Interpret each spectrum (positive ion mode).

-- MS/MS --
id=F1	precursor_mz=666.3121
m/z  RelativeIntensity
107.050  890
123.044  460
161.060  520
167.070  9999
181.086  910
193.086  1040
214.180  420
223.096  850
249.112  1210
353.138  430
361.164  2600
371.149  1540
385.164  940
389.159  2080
Ion C33H48NO13+, likely [M+NH4]+ of C33H44O13; structure open. (p = 0.80). Collision energy 27.5.
Peaks: m/z 385.164 C22H25O6+; m/z 371.149 C21H23O6+; m/z 361.164 C20H25O6+; m/z 353.138 C21H21O5+; m/z 249.112 C14H17O4+; m/z 223.096 C12H15O4+; m/z 214.180 C12H24NO2+; m/z 193.086 C11H13O3+; m/z 181.086 C10H13O3+; m/z 167.070 C9H11O3+; m/z 161.060 C10H9O2+; m/z 123.044 C7H7O2+; m/z 107.050 C7H7O+

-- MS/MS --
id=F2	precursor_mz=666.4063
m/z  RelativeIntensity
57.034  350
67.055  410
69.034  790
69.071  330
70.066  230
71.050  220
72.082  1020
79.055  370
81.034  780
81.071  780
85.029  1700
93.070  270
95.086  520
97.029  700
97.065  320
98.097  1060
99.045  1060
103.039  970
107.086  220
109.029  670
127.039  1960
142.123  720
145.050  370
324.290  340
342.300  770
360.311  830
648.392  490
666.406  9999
Best ion formula, uncertain: C32H60NO13+. (p = 0.89). Collision energy 27.5.
Peaks: m/z 666.406 C32H60NO13+ (precursor); m/z 360.311 C20H42NO4+; m/z 342.300 C20H40NO3+; m/z 324.290 C20H38NO2+; m/z 145.050 C6H9O4+; m/z 142.123 C8H16NO+; m/z 127.039 C6H7O3+; m/z 109.029 C6H5O2+; m/z 107.086 C8H11+; m/z 103.039 C4H7O3+; m/z 99.045 C5H7O2+; m/z 98.097 C6H12N+; m/z 97.065 C6H9O+; m/z 97.029 C5H5O2+; m/z 95.086 C7H11+; m/z 93.070 C7H9+; m/z 85.029 C4H5O2+; m/z 81.071 C6H9+; m/z 81.034 C5H5O+; m/z 79.055 C6H7+; m/z 72.082 C4H10N+; m/z 71.050 C4H7O+; m/z 70.066 C4H8N+; m/z 69.071 C5H9+; m/z 69.034 C4H5O+; m/z 67.055 C5H7+; m/z 57.034 C3H5O+

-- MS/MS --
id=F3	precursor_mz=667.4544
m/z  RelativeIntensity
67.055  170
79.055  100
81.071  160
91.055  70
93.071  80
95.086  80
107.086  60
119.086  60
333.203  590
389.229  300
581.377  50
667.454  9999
Best ion formula, uncertain: C39H64NaO7+. Collision energy 27.5.
Peaks: m/z 667.454 C39H64NaO7+ (precursor); m/z 389.229 C21H34NaO5+; m/z 333.203 C18H30NaO4+; m/z 119.086 C9H11+; m/z 107.086 C8H11+; m/z 95.086 C7H11+; m/z 93.071 C7H9+; m/z 91.055 C7H7+; m/z 81.071 C6H9+; m/z 79.055 C6H7+; m/z 67.055 C5H7+

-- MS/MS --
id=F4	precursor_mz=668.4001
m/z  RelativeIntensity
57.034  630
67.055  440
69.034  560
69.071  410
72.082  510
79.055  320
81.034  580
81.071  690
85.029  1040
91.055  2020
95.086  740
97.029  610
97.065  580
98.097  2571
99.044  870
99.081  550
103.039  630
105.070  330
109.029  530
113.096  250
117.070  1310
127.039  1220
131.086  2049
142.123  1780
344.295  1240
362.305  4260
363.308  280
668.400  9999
Best ion formula, uncertain: C35H58NO11+. (p = 0.60). Collision energy 27.5.
Peaks: m/z 668.400 C35H58NO11+ (precursor); m/z 362.305 C23H40NO2+; m/z 344.295 C23H38NO+; m/z 142.123 C8H16NO+; m/z 131.086 C10H11+; m/z 127.039 C6H7O3+; m/z 117.070 C9H9+; m/z 113.096 C7H13O+; m/z 109.029 C6H5O2+; m/z 105.070 C8H9+; m/z 103.039 C4H7O3+; m/z 99.081 C6H11O+; m/z 99.044 C5H7O2+; m/z 98.097 C6H12N+; m/z 97.065 C6H9O+; m/z 97.029 C5H5O2+; m/z 95.086 C7H11+; m/z 91.055 C7H7+; m/z 85.029 C4H5O2+; m/z 81.071 C6H9+; m/z 81.034 C5H5O+; m/z 79.055 C6H7+; m/z 72.082 C4H10N+; m/z 69.071 C5H9+; m/z 69.034 C4H5O+; m/z 67.055 C5H7+; m/z 57.034 C3H5O+

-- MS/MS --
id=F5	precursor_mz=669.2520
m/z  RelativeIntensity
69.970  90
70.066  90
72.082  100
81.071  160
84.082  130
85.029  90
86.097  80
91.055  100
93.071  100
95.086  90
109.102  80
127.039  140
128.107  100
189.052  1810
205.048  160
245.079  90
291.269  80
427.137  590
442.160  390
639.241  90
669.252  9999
Best ion formula, uncertain: C33H42NaO13+. (p = 0.57). Collision energy 27.5.
Peaks: m/z 669.252 C33H42NaO13+ (precursor); m/z 639.241 C32H40NaO12+ loss of CH2O; m/z 442.160 C22H27NaO8+•; m/z 427.137 C21H24NaO8+; m/z 291.269 C20H35O+; m/z 245.079 C12H14NaO4+; m/z 205.048 C9H10NaO4+; m/z 189.052 C9H10NaO3+; m/z 127.039 C6H7O3+; m/z 109.102 C8H13+; m/z 95.086 C7H11+; m/z 93.071 C7H9+; m/z 91.055 C7H7+; m/z 85.029 C4H5O2+; m/z 81.071 C6H9+

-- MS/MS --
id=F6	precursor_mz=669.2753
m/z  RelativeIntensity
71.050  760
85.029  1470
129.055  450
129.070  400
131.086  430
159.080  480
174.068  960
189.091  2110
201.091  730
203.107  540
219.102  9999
Tentatively COc1cc(C2c3cc(O)c(OC)cc3CC(CO)C2COC2OC(COC3OC(C)C(O)C(O)C3O)C(O)C(O)C2O)ccc1O or a related isomer (C32H44O15, [M+H]+). Likely class: Lignan glycosides. (p = 0.52). Collision energy 27.5.
Structure candidates for C32H44O15 [M+H]+, most likely first: COc1cc(C2c3cc(O)c(OC)cc3CC(CO)C2COC2OC(COC3OC(C)C(O)C(O)C3O)C(O)C(O)C2O)ccc1O: 14%; COc1cc(C2c3cc(O)c(OC)cc3CC(COC3OC(COC4OC(C)C(O)C(O)C4O)C(O)C(O)C3O)C2CO)ccc1O: 7%; COc1cc(C2c3cc(O)c(OC)cc3CC(CO)C2COC2OC(CO)C(O)C(O)C2OC2OC(C)C(O)C(O)C2O)ccc1O (in silico): 5%; something else: 74%
Peaks: m/z 219.102 C13H15O3+; m/z 203.107 C13H15O2+; m/z 201.091 C13H13O2+; m/z 189.091 C12H13O2+; m/z 159.080 C11H11O+; m/z 131.086 C10H11+; m/z 129.070 C10H9+; m/z 129.055 C6H9O3+; m/z 85.029 C4H5O2+; m/z 71.050 C4H7O+

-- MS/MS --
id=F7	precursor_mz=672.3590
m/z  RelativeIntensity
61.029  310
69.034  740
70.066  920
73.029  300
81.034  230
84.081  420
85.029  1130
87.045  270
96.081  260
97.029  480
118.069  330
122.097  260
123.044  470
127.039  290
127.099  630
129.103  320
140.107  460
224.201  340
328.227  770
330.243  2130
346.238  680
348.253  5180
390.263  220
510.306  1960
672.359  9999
Precursor loses C6H10O5 to 510.306, C12H20O10 to 348.253. Ranked ion formulas (unconfirmed): C33H54NO13+ 0.59. If C33H54NO13+: main product ions: 510.306 C27H44NO8+, 390.263 C23H36NO4+, 348.253 C21H34NO3+, 346.238 C21H32NO3+, 330.243 C21H32NO2+, 328.227 C21H30NO2+, 224.201 C14H26NO+, 127.039 C6H7O3+, 123.044 C7H7O2+, 97.029 C5H5O2+, 87.045 C4H7O2+, 85.029 C4H5O2+, 81.034 C5H5O+, 73.029 C3H5O2+, 69.034 C4H5O+, 61.029 C2H5O2+. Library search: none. Collision energy 27.5.

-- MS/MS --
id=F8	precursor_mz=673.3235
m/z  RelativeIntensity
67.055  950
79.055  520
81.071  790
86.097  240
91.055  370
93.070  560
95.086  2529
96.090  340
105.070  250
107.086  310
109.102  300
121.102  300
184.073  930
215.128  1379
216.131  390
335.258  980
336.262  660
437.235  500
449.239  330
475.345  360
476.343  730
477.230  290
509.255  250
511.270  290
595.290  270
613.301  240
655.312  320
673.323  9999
Precursor loses H2O to 655.312, C6H10O5 to 511.270. By mass alone: 121.102 C9H13+, 109.102 C8H13+, 107.086 C8H11+, 105.070 C8H9+, 95.086 C7H11+, 93.070 C7H9+, 86.097 C5H12N+. No confident formula. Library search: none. Collision energy 27.5.

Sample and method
Species named by the depositors: Pinellia ternata
MS platform: Q Exactive
Data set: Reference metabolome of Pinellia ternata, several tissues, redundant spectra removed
